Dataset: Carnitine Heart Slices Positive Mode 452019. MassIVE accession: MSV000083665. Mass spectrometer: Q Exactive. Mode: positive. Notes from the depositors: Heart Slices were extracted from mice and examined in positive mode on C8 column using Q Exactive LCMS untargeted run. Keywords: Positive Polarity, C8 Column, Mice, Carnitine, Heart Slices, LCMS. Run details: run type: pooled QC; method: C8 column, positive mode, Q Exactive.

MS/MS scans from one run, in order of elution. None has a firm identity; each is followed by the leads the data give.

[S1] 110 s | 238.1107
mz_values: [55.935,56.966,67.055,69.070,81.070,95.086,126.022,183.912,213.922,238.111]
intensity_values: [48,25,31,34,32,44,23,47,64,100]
ion: [null,null,"C5H7+","C5H9+","C6H9+","C7H11+","C2H8NO3S+",null,null,"C9H20NO4S+ (precursor)"]
Result: Ion formula probably C9H20NO4S+. The call may need more than this one scan. (p = 0.62)

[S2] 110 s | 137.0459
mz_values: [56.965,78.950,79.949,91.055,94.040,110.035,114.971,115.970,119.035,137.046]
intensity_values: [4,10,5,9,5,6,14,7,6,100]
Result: Ion formula probably C5H5N4O+.

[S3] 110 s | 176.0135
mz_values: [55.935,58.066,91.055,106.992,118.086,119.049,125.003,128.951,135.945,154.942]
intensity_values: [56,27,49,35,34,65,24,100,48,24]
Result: Reads as inorganic or metal-containing ion. (p = 0.80)
